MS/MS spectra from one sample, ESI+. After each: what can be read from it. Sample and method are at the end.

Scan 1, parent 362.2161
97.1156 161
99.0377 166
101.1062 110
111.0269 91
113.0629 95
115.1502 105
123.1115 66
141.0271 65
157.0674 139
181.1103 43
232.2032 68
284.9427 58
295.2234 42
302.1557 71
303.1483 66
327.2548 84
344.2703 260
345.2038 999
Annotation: Composition C17H32NO7+; not identified further. A better scan would help confirm this. Elutes at 13.2 min.

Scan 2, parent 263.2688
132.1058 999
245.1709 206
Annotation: Best ion formula, uncertain: C14H35N2O2+. A better scan would help confirm this. Some main peaks are unassigned, so the spectrum may be mixed. Elutes at 13.1 min.

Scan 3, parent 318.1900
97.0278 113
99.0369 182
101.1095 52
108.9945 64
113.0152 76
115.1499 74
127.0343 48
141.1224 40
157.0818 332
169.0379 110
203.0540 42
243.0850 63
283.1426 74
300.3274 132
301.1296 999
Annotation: Composition C15H28NO6+; not identified further. A better scan would help confirm this. Some main peaks are unassigned, so the spectrum may be mixed. Elutes at 13.1 min.

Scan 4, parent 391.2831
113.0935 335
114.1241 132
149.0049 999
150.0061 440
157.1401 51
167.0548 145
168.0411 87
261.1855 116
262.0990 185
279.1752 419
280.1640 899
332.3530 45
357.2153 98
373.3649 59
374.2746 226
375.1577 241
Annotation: Best ion formula, uncertain: C24H39O4+. Some main peaks are unassigned, so the spectrum may be mixed. Elutes at 12.2 min.

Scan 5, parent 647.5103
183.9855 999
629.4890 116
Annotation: Best ion formula, uncertain: C35H72N2O6P+. A better scan would help confirm this. Some main peaks are unassigned, so the spectrum may be mixed. Elutes at 13.7 min.

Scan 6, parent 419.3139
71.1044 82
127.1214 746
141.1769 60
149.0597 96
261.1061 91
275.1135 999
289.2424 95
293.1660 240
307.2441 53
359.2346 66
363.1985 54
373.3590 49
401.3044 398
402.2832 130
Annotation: Composition C26H43O4+; not identified further. A better scan would help confirm this. Some main peaks are unassigned, so the spectrum may be mixed. Elutes at 13.6 min.

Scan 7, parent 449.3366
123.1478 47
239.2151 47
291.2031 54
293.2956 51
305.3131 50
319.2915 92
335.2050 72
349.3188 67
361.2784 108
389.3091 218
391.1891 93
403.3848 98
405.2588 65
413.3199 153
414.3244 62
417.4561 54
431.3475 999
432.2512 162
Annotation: Best ion formula, uncertain: C26H45N2O4+. A better scan would help confirm this. Elutes at 12.1 min.

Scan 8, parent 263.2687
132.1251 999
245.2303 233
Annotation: Best ion formula, uncertain: C14H35N2O2+. A better scan would help confirm this. Estimated probability 0.73. Elutes at 12.6 min.

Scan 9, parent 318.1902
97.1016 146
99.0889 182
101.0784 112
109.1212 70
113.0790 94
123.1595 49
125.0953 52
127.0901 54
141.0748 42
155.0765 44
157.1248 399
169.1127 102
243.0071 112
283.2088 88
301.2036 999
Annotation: Composition C15H28NO6+; not identified further. A better scan would help confirm this. Some main peaks are unassigned, so the spectrum may be mixed. Elutes at 12.7 min.

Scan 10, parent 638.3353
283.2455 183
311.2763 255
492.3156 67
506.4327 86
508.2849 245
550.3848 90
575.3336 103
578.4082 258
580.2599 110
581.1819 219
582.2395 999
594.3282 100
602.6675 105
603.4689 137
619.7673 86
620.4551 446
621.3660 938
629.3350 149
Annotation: Best ion formula, uncertain: C33H54NO7P2+. This ion alone may not settle the call. Elutes at 12.3 min.

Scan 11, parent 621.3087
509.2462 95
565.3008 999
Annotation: Composition C33H51O7P2+; not identified further. A better scan would help confirm this. Elutes at 13.1 min.

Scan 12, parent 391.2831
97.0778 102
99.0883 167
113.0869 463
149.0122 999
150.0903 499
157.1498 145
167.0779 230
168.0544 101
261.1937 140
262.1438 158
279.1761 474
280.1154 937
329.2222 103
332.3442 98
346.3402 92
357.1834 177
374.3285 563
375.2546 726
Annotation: Best ion formula, uncertain: C24H39O4+. A better scan would help confirm this. Some main peaks are unassigned, so the spectrum may be mixed. Elutes at 13.6 min.

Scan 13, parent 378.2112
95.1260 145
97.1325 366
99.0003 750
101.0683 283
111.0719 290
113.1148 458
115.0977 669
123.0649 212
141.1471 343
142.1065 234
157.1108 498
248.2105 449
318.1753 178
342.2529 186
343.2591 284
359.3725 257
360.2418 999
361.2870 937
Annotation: Fragments with one fitting formula: 123.0649 C4H11O4+, 115.0977 C4H11N4+. No confident formula. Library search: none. Elutes at 13.2 min.

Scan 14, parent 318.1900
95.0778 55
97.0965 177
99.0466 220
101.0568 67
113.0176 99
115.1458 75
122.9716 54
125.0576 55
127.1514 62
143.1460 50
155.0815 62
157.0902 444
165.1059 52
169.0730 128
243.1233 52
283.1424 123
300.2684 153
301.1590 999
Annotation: Composition C15H28NO6+; not identified further. A better scan would help confirm this. Elutes at 13.9 min.

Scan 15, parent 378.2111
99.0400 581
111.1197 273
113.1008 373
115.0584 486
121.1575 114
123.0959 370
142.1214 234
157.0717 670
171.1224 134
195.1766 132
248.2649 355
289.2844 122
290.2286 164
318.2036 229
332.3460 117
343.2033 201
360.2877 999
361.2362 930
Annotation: No confident formula. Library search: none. Elutes at 12.2 min.

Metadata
Instrument: LTQ Velos ETD
This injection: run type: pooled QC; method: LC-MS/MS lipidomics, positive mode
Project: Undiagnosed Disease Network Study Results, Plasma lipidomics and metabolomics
